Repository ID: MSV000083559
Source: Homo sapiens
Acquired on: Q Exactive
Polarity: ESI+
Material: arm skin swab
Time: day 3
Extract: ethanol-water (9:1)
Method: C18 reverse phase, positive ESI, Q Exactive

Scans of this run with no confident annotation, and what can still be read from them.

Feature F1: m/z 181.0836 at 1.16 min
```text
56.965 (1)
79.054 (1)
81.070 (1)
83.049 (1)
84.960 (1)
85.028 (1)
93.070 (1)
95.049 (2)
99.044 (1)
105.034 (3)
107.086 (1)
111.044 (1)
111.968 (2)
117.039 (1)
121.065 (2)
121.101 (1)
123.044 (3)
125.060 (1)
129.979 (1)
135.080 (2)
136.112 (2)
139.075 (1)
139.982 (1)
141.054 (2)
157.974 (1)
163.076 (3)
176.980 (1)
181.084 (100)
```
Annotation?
Tentative composition C8H14NaO3+.

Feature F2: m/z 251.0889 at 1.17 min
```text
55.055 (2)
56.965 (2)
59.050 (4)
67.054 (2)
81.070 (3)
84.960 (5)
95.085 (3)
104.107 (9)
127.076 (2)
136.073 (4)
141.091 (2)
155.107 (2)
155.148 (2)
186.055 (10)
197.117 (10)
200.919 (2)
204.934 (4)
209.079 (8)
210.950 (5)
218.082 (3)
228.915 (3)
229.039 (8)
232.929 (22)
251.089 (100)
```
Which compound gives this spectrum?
Tentative composition C11H16NaO5+. A better scan would help confirm this.

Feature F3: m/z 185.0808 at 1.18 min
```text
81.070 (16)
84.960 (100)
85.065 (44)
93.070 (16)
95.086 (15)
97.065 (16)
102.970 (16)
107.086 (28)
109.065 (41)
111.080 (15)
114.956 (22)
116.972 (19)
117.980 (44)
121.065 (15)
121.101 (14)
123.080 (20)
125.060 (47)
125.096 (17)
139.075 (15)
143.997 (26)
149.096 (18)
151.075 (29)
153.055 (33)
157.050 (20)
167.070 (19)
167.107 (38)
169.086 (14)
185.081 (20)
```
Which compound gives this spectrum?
Ion C9H13O4+, likely [M+H]+ of C9H12O4; structure open. Confidence 0.79.
Assigned peaks: 81.070 = C6H9+ (C3H4O4 lost); 85.065 = C5H9O+ (C4H4O3 lost); 93.070 = C7H9+ (C2H4O4 lost); 95.086 = C7H11+ (C2H2O4 lost); 97.065 = C6H9O+ (C3H4O3 lost); 107.086 = C8H11+ (CH2O4 lost); 109.065 = C7H9O+ (C2H4O3 lost); 111.080 = C7H11O+ (C2H2O3 lost); 121.065 = C8H9O+ (CH2O2 + H2O lost); 123.080 = C8H11O+ (CH2O3 lost); 125.060 = C7H9O2+ (C2H4O2 lost); 139.075 = C8H11O2+ (CH2O2 lost); 153.055 = C8H9O3+ (CH4O lost); 157.050 = C7H9O4+ (C2H4 lost); 167.070 = C9H11O3+ (H2O lost); 185.081 = precursor

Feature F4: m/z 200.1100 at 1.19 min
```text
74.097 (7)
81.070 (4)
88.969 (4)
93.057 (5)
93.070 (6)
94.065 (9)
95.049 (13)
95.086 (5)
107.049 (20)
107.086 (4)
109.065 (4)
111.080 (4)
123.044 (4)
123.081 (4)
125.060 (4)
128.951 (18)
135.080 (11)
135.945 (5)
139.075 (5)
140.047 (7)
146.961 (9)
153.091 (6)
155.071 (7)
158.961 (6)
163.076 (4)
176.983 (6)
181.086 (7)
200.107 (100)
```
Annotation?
By mass alone: 107.086 C8H11+, 95.086 C7H11+, 94.065 C6H8N+, 93.070 C7H9+, 81.070 C6H9+, 74.097 C4H12N+.

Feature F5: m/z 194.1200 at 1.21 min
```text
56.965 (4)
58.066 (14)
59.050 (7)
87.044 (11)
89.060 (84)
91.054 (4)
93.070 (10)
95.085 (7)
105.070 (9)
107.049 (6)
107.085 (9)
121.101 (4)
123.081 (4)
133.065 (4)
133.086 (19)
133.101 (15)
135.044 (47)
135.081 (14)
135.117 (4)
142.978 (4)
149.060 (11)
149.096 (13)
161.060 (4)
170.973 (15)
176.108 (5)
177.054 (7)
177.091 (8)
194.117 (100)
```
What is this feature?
Ion C11H16NO2+, likely [M+H]+ of C11H15NO2; structure open. Confidence 0.83.
Assigned peaks: 58.066 = C3H8N+ (C8H8O2 lost); 59.050 = C3H7O+ (C8H9NO lost); 87.044 = C4H7O2+ (C7H9N lost); 91.054 = C7H7+ (C4H9NO2 lost); 93.070 = C7H9+ (C4H7NO2 lost); 95.085 = C7H11+ (C4H5NO2 lost); 105.070 = C8H9+ (C3H7NO2 lost); 107.049 = C7H7O+ (C4H9NO lost); 107.085 = C8H11+ (C3H5NO2 lost); 121.101 = C9H13+ (C2H3NO2 lost); 123.081 = C8H11O+ (C3H5NO lost); 133.065 = C9H9O+ (C2H7NO lost); 133.101 = C10H13+ (CH3NO2 lost); 135.044 = C8H7O2+ (C3H9N lost); 135.081 = C9H11O+ (C2H5NO lost); 135.117 = C10H15+ (CHNO2 lost); 149.060 = C9H9O2+ (C2H7N lost); 149.096 = C10H13O+ (CH3NO lost); 177.091 = C11H13O2+ (NH3 lost); 194.117 = precursor

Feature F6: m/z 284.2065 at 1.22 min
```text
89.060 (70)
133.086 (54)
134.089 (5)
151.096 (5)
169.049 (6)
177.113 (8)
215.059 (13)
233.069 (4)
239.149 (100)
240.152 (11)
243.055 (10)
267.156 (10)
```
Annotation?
Ion C12H30NO6+, likely [M+NH4]+ of C12H26O6; structure open. Likely class: Organooxygen compounds. Confidence 0.86.
Assigned peaks: 89.060 = C4H9O2+ (C8H21NO4 lost); 133.086 = C6H13O3+ (C6H17NO3 lost); 151.096 = C6H15O4+ (C6H15NO2 lost); 239.149 = C10H23O6+ (C2H7N lost)
Ranked candidates for C12H26O6 [M+NH4]+: 3,6,9,12,15-Pentaoxaheptadecan-1-ol, CCOCCOCCOCCOCCOCCO: 0.30; other: 0.70

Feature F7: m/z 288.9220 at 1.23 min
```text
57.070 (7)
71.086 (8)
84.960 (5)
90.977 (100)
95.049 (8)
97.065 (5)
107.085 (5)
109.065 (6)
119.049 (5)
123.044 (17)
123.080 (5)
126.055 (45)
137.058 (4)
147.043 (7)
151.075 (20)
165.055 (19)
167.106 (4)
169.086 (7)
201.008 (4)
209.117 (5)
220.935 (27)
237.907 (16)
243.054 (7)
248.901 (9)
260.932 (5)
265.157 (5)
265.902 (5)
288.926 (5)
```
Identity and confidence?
Likely inorganic or metal-containing ion. A better scan would help confirm this. Confidence 0.78.

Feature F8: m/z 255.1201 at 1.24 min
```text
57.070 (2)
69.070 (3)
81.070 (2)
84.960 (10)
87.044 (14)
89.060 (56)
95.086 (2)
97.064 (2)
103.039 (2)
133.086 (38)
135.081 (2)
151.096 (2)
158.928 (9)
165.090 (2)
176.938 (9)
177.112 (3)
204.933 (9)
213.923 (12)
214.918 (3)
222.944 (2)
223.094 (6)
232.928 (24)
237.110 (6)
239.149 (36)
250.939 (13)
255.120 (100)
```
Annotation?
Ion C11H20NaO5+, likely [M+Na]+ of C11H20O5; structure open. A better scan would help confirm this. Confidence 0.75.
Assigned peaks: 69.070 = C5H9+ (C6H11NaO5 lost); 87.044 = C4H7O2+ (C7H13NaO3 lost); 89.060 = C4H9O2+ (C7H11NaO3 lost); 95.086 = C7H11+ (C4H9NaO5 lost); 133.086 = C6H13O3+ (C5H7NaO2 lost); 177.112 = C8H17O4+ (C3H3NaO lost); 223.094 = C10H16NaO4+ (CH4O lost); 237.110 = C11H18NaO4+ (H2O lost); 255.120 = precursor

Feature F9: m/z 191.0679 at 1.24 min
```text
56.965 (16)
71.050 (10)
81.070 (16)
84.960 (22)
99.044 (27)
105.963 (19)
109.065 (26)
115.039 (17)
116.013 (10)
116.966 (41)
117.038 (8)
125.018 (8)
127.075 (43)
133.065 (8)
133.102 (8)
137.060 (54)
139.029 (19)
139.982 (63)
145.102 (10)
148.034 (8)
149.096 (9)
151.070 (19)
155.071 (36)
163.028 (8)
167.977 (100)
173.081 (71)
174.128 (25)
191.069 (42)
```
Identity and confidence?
Composition C9H12NaO3+; not identified further. This ion alone may not settle the call. Much of the strong signal is not assigned to this ion.

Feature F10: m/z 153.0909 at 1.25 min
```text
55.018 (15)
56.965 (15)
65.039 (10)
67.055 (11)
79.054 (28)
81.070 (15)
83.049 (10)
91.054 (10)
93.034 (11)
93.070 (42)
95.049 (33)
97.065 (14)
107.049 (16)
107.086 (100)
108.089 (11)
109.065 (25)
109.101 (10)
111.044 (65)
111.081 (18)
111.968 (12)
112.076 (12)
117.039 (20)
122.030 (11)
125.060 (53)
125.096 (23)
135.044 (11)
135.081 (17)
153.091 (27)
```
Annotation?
Ion C9H13O2+, likely [M+H]+ of C9H12O2; structure open. Confidence 0.87.
Assigned peaks: 55.018 = C3H3O+ (C6H10O lost); 65.039 = C5H5+ (C4H8O2 lost); 67.055 = C5H7+ (C4H6O2 lost); 79.054 = C6H7+ (C3H6O2 lost); 81.070 = C6H9+ (C3H4O2 lost); 83.049 = C5H7O+ (C4H6O lost); 91.054 = C7H7+ (C2H6O2 lost); 93.034 = C6H5O+ (C3H8O lost); 93.070 = C7H9+ (C2H4O2 lost); 95.049 = C6H7O+ (C3H6O lost); 97.065 = C6H9O+ (C3H4O lost); 107.049 = C7H7O+ (C2H6O lost); 107.086 = C8H11+ (CH2O2 lost); 109.065 = C7H9O+ (C2H4O lost); 109.101 = C8H13+ (CO2 lost); 111.044 = C6H7O2+ (C3H6 lost); 111.081 = C7H11O+ (C2H2O lost); 125.060 = C7H9O2+ (C2H4 lost); 125.096 = C8H13O+ (CO lost); 135.081 = C9H11O+ (H2O lost); 153.091 = precursor

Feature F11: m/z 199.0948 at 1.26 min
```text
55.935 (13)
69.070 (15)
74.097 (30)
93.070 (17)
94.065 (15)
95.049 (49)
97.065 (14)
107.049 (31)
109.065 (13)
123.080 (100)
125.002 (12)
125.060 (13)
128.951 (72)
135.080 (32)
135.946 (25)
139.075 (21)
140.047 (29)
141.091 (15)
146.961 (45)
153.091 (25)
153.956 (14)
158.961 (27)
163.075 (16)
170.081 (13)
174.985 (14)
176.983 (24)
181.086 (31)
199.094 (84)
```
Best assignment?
By mass alone: 94.065 C6H8N+, 93.070 C7H9+, 69.070 C5H9+.

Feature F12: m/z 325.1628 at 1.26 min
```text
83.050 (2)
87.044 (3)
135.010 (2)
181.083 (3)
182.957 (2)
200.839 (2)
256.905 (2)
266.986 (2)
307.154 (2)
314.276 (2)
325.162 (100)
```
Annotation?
Tentative composition C15H26NaO6+. A better scan would help confirm this.

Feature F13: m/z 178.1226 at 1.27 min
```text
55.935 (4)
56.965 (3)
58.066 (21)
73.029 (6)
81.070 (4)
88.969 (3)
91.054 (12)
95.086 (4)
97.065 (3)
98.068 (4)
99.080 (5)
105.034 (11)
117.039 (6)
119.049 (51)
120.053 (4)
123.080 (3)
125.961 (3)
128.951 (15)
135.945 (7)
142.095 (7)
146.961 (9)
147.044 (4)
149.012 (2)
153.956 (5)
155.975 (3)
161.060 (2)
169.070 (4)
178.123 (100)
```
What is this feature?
Ion C11H16NO+, likely [M]+ of C11H16NO; structure open. Confidence 0.80.
Assigned peaks: 58.066 = C3H8N+ (C8H8O lost); 81.070 = C6H9+ (C5H7NO lost); 91.054 = C7H7+ (C4H9NO lost); 95.086 = C7H11+ (C4H5NO lost); 97.065 = C6H9O+ (C5H7N lost); 99.080 = C6H11O+ (C5H5N lost); 105.034 = C7H5O+ (C4H11N lost); 119.049 = C8H7O+ (C3H9N lost); 123.080 = C8H11O+ (C3H5N lost); 178.123 = precursor
Ranked candidates for C11H16NO [M]+: trimethyl(phenacyl)azanium, C[N+](C)(C)CC(=O)c1ccccc1: 0.50; other: 0.50

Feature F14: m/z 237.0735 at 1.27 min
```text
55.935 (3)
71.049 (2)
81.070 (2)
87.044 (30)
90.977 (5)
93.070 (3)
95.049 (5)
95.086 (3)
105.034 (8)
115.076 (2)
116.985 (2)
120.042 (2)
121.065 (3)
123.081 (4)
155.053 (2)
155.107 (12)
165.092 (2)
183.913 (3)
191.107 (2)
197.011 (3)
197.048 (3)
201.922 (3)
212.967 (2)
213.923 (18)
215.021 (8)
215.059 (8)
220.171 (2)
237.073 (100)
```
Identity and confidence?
Tentative composition C10H14NaO5+. A better scan would help confirm this.

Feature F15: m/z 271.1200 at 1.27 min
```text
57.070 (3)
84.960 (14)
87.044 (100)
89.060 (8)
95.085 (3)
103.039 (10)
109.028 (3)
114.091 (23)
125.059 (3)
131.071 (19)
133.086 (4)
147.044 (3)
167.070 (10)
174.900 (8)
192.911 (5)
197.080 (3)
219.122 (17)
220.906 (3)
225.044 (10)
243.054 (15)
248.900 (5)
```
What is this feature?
By mass alone: 89.060 C4H9O2+, 87.044 C4H7O2+.

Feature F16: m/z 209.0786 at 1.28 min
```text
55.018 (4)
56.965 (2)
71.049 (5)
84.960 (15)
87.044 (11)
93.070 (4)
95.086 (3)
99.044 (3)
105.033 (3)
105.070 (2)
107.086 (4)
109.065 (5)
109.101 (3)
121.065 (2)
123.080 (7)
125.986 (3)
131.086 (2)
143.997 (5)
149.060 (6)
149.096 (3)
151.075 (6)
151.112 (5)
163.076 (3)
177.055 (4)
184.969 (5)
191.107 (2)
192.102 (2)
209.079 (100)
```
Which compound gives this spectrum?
Ion C9H14NaO4+, likely [M+Na]+ of C9H14O4; structure open. This ion alone may not settle the call. Confidence 0.79.
Assigned peaks: 55.018 = C3H3O+ (C6H11NaO3 lost); 71.049 = C4H7O+ (C5H7NaO3 lost); 87.044 = C4H7O2+ (C5H7NaO2 lost); 93.070 = C7H9+ (C2H5NaO4 lost); 95.086 = C7H11+ (C2H3NaO4 lost); 99.044 = C5H7O2+ (C4H7NaO2 lost); 105.033 = C7H5O+ (C2H9NaO3 lost); 105.070 = C8H9+ (CH5NaO4 lost); 107.086 = C8H11+ (CH3NaO4 lost); 109.065 = C7H9O+ (C2H5NaO3 lost); 121.065 = C8H9O+ (CH5NaO3 lost); 123.080 = C8H11O+ (CH3NaO3 lost); 149.060 = C9H9O2+ (H5NaO2 lost); 151.075 = C9H11O2+ (H3NaO2 lost); 209.079 = precursor

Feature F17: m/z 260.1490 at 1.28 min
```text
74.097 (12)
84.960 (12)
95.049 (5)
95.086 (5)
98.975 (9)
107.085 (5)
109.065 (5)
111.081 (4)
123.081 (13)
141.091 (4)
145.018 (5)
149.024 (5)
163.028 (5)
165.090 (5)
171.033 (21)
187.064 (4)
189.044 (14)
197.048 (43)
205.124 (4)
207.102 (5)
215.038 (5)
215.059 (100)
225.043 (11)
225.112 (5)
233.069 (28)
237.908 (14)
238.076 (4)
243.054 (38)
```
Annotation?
Tentative composition C12H22NO5+. A better scan would help confirm this. Much of the strong signal is not assigned to this ion.

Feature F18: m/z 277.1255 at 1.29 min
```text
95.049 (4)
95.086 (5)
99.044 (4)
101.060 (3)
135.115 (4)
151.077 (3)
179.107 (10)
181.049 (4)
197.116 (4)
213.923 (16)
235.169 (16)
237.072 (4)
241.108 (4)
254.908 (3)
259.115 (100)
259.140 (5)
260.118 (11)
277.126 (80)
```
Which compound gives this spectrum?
Ion C10H22NaO7+, likely [M+Na]+ of C10H22O7; structure open. A better scan would help confirm this. Confidence 0.70.
Assigned peaks: 95.049 = C6H7O+ (C4H15NaO6 lost); 95.086 = C7H11+ (C3H11NaO7 lost); 259.115 = C10H20NaO6+ (H2O lost); 277.126 = precursor

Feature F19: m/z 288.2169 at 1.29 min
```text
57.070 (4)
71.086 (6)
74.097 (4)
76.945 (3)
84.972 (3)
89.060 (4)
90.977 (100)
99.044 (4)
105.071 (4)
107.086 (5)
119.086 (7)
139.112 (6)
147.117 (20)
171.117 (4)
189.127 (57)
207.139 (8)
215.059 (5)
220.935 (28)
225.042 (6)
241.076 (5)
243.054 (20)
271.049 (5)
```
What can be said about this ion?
Tentative composition C15H30NO4+. A better scan would help confirm this. Much of the strong signal is not assigned to this ion.
